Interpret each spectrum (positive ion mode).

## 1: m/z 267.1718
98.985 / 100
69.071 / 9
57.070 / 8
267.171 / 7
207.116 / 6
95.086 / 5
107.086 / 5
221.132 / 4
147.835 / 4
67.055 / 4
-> Likely Tributyl phosphate, CCCCOP(=O)(OCCCC)OCCCC (C12H27O4P, [M+H]+). Class: Organic phosphoric acids and derivatives. Confidence 0.78. RT = 594 s.
Peaks:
- 57.070 C4H9+ from *CCCC
- 69.071 C5H9+ loss of C7H19O4P
- 95.086 C7H11+ loss of C5H17O4P
- 98.985 H4O4P+ loss of C12H24
- 107.086 C8H11+ loss of C4H17O4P
- 267.171 C12H28O4P+ precursor
Ranked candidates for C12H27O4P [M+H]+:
- Tributyl phosphate, CCCCOP(=O)(OCCCC)OCCCC: 78%
- something else: 22%

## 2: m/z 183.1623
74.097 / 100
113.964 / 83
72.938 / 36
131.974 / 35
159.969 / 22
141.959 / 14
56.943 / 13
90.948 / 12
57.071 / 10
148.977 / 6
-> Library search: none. No confident formula. Low-mass fragments fit 74.097 C4H12N+. RT = 595 s

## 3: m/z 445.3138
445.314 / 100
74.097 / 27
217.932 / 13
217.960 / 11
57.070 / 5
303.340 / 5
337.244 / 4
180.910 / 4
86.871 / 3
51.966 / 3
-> The ion is C22H46NaO7+. Another ion of the same compound would help confirm this. RT = 593 s

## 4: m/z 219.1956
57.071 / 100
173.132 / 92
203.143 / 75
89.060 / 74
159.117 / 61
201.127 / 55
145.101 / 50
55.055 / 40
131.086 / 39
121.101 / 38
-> The ion is C12H27O3+. RT = 565 s

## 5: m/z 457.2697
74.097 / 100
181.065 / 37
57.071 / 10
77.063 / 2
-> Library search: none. No confident formula. Low-mass fragments fit 74.097 C4H12N+, 57.071 C4H9+. RT = 576 s

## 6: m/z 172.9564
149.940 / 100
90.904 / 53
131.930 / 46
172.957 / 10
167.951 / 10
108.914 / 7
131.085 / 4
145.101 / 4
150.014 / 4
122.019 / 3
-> Likely inorganic or metal-containing ion. Confidence 0.80. RT = 571 s

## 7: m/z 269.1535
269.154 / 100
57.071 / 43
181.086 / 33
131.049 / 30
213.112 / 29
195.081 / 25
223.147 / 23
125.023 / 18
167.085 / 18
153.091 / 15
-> Tentative composition C18H21O2+. A better scan would help confirm this. Confidence 0.80. RT = 583 s.
Peaks:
- 57.071 C4H9+
- 131.049 C9H7O+ loss of C9H14O
- 153.091 C9H13O2+ loss of C9H8
- 195.081 C14H11O+ loss of C4H10O
- 269.154 C18H21O2+ precursor

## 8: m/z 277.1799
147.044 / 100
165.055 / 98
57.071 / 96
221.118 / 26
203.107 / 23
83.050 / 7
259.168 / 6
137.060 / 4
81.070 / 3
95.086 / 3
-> Likely 3,5-Di-tert-butyl-4-hydroxycinnamic acid, (E)-, CC(C)(C)c1cc(C=CC(=O)O)cc(C(C)(C)C)c1O (C17H24O3, [M+H]+). Class: Cinnamic acids and derivatives. Confidence 0.71. RT = 582 s.
Peaks:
- 57.071 C4H9+ from *C(C)(C)C
- 83.050 C5H7O+ loss of C12H18O2
- 137.060 C8H9O2+ loss of C9H16O
- 147.044 C9H7O2+ coumaroyl acylium
- 165.055 C9H9O3+ loss of C8H16
- 203.107 C13H15O2+ loss of C4H10O
- 221.118 C13H17O3+ from *c1cc(C=CC(=O)O)cc(C(C)(C)C)c1O
Ranked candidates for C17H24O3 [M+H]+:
- 3,5-Di-tert-butyl-4-hydroxycinnamic acid, (E)-, CC(C)(C)c1cc(C=CC(=O)O)cc(C(C)(C)C)c1O: 71%
- 6,8-ditert-butyl-2-hydroxy-2,3-dihydrochromen-4-one, CC(C)(C)c1cc2c(c(C(C)(C)C)c1)OC(O)CC2=O: 4%
- something else: 25%

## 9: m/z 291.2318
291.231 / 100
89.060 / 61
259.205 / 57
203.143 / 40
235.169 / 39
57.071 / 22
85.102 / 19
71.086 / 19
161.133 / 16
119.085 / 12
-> Ion C19H31O2+, likely [M+H]+ of C19H30O2; structure open. Confidence 0.79. RT = 596 s.
Peaks:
- 57.071 C4H9+
- 71.086 C5H11+
- 85.102 C6H13+
- 119.085 C9H11+ loss of C10H20O2
- 161.133 C12H17+ loss of C7H14O2
- 203.143 C14H19O+ loss of C5H12O
- 235.169 C15H23O2+ loss of C4H8
- 291.231 C19H31O2+ precursor

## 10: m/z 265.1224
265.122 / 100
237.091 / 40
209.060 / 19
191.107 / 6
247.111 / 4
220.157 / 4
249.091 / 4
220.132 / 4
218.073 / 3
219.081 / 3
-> Ion C18H17O2+, likely [M+H]+ of C18H16O2; structure open. Confidence 0.82. RT = 573 s.
Peaks:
- 209.060 C14H9O2+ loss of C4H8
- 219.081 C16H11O+ loss of C2H6O
- 237.091 C16H13O2+ loss of C2H4
- 249.091 C17H13O2+ loss of CH4
- 265.122 C18H17O2+ precursor
Ranked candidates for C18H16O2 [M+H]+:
- 1,2-diethylanthracene-9,10-dione, CCc1ccc2c(c1CC)C(=O)c1ccccc1C2=O: 12%
- 1,3-diethylanthracene-9,10-dione, CCc1cc(CC)c2c(c1)C(=O)c1ccccc1C2=O: 4%
- 2,3-diethylanthracene-9,10-dione, CCc1cc2c(cc1CC)C(=O)c1ccccc1C2=O: 4%
- something else: 80%

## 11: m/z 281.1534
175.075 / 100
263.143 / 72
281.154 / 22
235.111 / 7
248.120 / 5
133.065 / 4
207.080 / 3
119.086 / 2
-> Ion C19H21O2+, likely [M+H]+ of C19H20O2; structure open. Confidence 0.84. RT = 598 s.
Peaks:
- 175.075 C11H11O2+ loss of C8H10
- 281.154 C19H21O2+ precursor

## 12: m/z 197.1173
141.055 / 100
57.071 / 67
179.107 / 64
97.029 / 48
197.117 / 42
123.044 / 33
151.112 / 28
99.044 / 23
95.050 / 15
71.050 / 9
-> Ion C11H17O3+, likely [M+H]+ of C11H16O3; structure open. Confidence 0.80. RT = 570 s.
Peaks:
- 57.071 C4H9+ loss of C7H8O3
- 71.050 C4H7O+ loss of C7H10O2
- 95.050 C6H7O+ loss of C5H10O2
- 97.029 C5H5O2+ loss of C6H12O
- 99.044 C5H7O2+ loss of C6H10O
- 123.044 C7H7O2+ loss of C4H10O
- 141.055 C7H9O3+ loss of C4H8
- 151.112 C10H15O+ loss of CH2O2
- 179.107 C11H15O2+ loss of H2O
- 197.117 C11H17O3+ precursor

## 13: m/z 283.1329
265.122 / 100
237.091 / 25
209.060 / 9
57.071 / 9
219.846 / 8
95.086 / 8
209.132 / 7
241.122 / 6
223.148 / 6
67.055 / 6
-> Ion C18H19O3+, likely [M+H]+ of C18H18O3; structure open. Confidence 0.84. RT = 573 s.
Peaks:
- 57.071 C4H9+
- 67.055 C5H7+
- 95.086 C7H11+ loss of C11H8O3
- 209.060 C14H9O2+ loss of C4H10O
- 237.091 C16H13O2+ loss of C2H6O
- 265.122 C18H17O2+ loss of H2O

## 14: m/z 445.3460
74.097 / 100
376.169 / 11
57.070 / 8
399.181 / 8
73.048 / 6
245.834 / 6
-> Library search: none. Candidate ion formulas, none certain: C24H49N2O3S+, score 0.16. Low-mass fragments fit 74.097 C4H12N+, 57.070 C4H9+. RT = 574 s

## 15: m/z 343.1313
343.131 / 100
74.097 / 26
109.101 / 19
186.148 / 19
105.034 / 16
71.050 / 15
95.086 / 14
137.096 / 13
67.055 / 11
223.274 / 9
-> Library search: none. No confident formula. Low-mass fragments fit 109.101 C8H13+, 95.086 C7H11+, 74.097 C4H12N+, 71.050 C4H7O+, 67.055 C5H7+. RT = 584 s

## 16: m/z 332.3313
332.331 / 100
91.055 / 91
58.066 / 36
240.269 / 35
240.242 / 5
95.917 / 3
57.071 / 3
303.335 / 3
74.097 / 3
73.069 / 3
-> [M]+ of C23H42N; probably Benzyl-dimethyl-tetradecylammonium, CCCCCCCCCCCCCC[N+](C)(C)Cc1ccccc1 or a near isomer. Class: Benzene and substituted derivatives. Confidence 0.79. RT = 572 s.
Peaks:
- 58.066 C3H8N+
- 91.055 C7H7+
- 240.269 C16H34N+ loss of C7H8
- 332.331 C23H42N+ precursor
Ranked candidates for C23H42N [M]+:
- Benzyl-dimethyl-tetradecylammonium, CCCCCCCCCCCCCC[N+](C)(C)Cc1ccccc1: 79%
- something else: 21%

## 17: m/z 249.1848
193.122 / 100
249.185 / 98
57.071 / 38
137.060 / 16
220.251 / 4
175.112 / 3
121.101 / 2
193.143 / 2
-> Likely 3',5'-Bis(tert-butyl)-4'-hydroxyacetophenone, CC(=O)c1cc(C(C)(C)C)c(O)c(C(C)(C)C)c1 (C16H24O2, [M+H]+). Confidence 0.76. RT = 599 s.
Peaks:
- 57.071 C4H9+ from *C(C)(C)C
- 137.060 C8H9O2+ loss of C8H16
- 193.122 C12H17O2+ from *c1cc(C(C)=O)cc(C(C)(C)C)c1O
- 249.185 C16H25O2+ precursor
Ranked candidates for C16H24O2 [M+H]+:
- 3',5'-Bis(tert-butyl)-4'-hydroxyacetophenone, CC(=O)c1cc(C(C)(C)C)c(O)c(C(C)(C)C)c1: 76%
- 1-(3,5-ditert-butyl-2-hydroxyphenyl)ethanone, CC(=O)c1cc(C(C)(C)C)cc(C(C)(C)C)c1O: 3%
- 7-tert-butyl-2,2,8-trimethyl-3,4-dihydrochromen-6-ol, Cc1c2c(cc(O)c1C(C)(C)C)CCC(C)(C)O2: 3%
- something else: 18%

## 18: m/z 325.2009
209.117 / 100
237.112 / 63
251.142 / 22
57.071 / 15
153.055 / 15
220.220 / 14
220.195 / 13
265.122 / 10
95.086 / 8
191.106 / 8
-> Ion C18H29O5+, likely [M+H]+ of C18H28O5; structure open. Confidence 0.82. RT = 584 s.
Peaks:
- 57.071 C4H9+
- 95.086 C7H11+
- 153.055 C8H9O3+ loss of C10H20O2
- 191.106 C12H15O2+ loss of C6H14O3
- 209.117 C12H17O3+ loss of C6H12O2

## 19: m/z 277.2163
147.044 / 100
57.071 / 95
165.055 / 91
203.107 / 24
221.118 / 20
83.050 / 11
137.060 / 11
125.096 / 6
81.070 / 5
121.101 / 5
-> The ion is C18H29O2+. RT = 581 s

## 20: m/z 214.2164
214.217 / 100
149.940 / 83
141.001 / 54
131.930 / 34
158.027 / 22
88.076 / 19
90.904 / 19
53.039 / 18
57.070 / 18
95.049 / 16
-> Tentative composition C13H28NO+. RT = 602 s

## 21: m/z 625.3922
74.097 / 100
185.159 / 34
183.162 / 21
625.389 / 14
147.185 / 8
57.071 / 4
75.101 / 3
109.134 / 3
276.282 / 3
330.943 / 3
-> The ion is C32H58NaO10+. Another ion of the same compound would help confirm this. Much of the strong signal is not assigned to this ion. RT = 599 s

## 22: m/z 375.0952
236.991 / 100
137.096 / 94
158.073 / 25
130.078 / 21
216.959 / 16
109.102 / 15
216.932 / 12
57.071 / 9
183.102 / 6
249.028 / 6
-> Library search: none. Candidate ion formulas, none certain: C19H16N2NaO5+, score 0.10. Low-mass fragments fit 137.096 C9H13O+, 109.102 C8H13+. RT = 599 s

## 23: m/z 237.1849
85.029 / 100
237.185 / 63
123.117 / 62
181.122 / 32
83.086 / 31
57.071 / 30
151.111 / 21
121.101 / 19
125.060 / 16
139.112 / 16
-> Ion C15H25O2+, likely [M+H]+ of C15H24O2; structure open. Confidence 0.77. RT = 592 s.
Peaks:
- 57.071 C4H9+ loss of C11H16O2
- 83.086 C6H11+ loss of C9H14O2
- 85.029 C4H5O2+ loss of C11H20
- 121.101 C9H13+ loss of C6H12O2
- 123.117 C9H15+ loss of C6H10O2
- 125.060 C7H9O2+ loss of C8H16
- 139.112 C9H15O+ loss of C6H10O
- 151.111 C10H15O+ loss of C5H10O
- 237.185 C15H25O2+ precursor

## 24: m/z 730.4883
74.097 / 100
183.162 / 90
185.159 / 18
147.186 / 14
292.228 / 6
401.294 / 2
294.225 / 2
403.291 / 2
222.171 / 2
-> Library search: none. Candidate ion formulas, none certain: C42H68NO9+, score 0.45. Low-mass fragments fit 74.097 C4H12N+. RT = 564 s

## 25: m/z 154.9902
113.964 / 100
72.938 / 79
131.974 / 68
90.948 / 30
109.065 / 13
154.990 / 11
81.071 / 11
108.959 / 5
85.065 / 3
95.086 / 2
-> Likely inorganic or metal-containing ion. Confidence 0.80. RT = 584 s

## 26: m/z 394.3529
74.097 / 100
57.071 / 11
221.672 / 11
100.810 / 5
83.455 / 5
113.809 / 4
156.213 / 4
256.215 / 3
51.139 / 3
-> Tentative composition C21H48NO5+. Confidence 0.60. RT = 574 s.
Peaks:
- 57.071 C4H9+
- 74.097 C4H12N+

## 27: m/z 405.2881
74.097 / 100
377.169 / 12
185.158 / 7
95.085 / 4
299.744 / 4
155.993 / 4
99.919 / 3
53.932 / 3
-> Tentative composition C22H42KN2O2+. Another ion of the same compound would help confirm this. Confidence 0.52. RT = 576 s.
Peaks:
- 74.097 C4H12N+

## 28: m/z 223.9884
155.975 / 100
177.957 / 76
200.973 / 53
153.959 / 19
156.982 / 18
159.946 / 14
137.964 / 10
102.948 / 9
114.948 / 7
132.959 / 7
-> Likely inorganic or metal-containing ion. Confidence 0.80. RT = 590 s

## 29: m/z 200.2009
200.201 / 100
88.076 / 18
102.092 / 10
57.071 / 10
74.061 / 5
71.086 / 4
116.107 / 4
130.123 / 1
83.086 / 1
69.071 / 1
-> [M+H]+ of C12H25NO; probably Dodecanamide, CCCCCCCCCCCC(N)=O or a near isomer. Class: Fatty Acyls. Confidence 0.76. RT = 579 s.
Peaks:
- 57.071 C4H9+ loss of C8H17NO
- 69.071 C5H9+ loss of C7H17NO
- 71.086 C5H11+ loss of C7H15NO
- 74.061 C3H8NO+ loss of C9H18
- 83.086 C6H11+ loss of C6H15NO
- 88.076 C4H10NO+ loss of C8H16
- 102.092 C5H12NO+ loss of C7H14
- 116.107 C6H14NO+ loss of C6H12
- 130.123 C7H16NO+ loss of C5H10
- 200.201 C12H26NO+ precursor
Ranked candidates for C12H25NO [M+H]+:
- Dodecanamide, CCCCCCCCCCCC(N)=O: 76%
- something else: 24%

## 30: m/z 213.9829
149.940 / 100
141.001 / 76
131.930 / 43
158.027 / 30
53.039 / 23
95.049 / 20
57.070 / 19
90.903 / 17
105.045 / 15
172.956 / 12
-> Likely inorganic or metal-containing ion. A better scan would help confirm this. Confidence 0.78. RT = 583 s

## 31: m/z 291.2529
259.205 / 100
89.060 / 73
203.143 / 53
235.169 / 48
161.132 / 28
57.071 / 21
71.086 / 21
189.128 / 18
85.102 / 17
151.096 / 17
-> The ion is C16H35O4+. Much of the strong signal is not assigned to this ion. RT = 595 s

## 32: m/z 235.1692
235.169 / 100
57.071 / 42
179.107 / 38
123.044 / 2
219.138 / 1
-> Likely 3,5-Ditert-butyl-4-hydroxybenzaldehyde, CC(C)(C)c1cc(C=O)cc(C(C)(C)C)c1O (C15H22O2, [M+H]+). Confidence 0.88. RT = 597 s.
Peaks:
- 57.071 C4H9+ from *C(C)(C)C
- 123.044 C7H7O2+ loss of C8H16
- 179.107 C11H15O2+ from *c1cc(C=O)cc(C(C)(C)C)c1O
- 235.169 C15H23O2+ precursor
Ranked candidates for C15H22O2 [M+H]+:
- 3,5-Ditert-butyl-4-hydroxybenzaldehyde, CC(C)(C)c1cc(C=O)cc(C(C)(C)C)c1O: 88%
- 3,5-Di-tert-butylsalicylaldehyde, CC(C)(C)c1cc(C=O)c(O)c(C(C)(C)C)c1: 6%
- something else: 6%

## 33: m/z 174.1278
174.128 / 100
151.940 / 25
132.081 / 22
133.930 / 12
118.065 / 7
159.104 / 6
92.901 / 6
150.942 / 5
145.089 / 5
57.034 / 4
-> The ion is C12H16N+. RT = 569 s

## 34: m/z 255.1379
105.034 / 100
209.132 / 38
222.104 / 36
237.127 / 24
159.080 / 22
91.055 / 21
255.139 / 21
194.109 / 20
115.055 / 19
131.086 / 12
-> Ion C17H19O2+, likely [M+H]+ of C17H18O2; structure open. Confidence 0.87. RT = 572 s.
Peaks:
- 91.055 C7H7+ loss of C10H12O2
- 105.034 C7H5O+ loss of C10H14O
- 115.055 C9H7+ loss of C8H12O2
- 131.086 C10H11+ loss of C7H8O2
- 159.080 C11H11O+ loss of C6H8O
- 194.109 C15H14+•
- 209.132 C16H17+ loss of CH2O2
- 222.104 C16H14O+•
- 255.139 C17H19O2+ precursor

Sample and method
Source given for the study: environmental samples
Mass spectrometer: Q Exactive
Preparation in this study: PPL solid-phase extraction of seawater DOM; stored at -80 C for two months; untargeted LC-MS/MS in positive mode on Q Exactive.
This injection: method: LC-MS/MS positive mode, Q Exactive; material: seawater dissolved organic matter (PPL extract); setting: CTD cast seawater
Data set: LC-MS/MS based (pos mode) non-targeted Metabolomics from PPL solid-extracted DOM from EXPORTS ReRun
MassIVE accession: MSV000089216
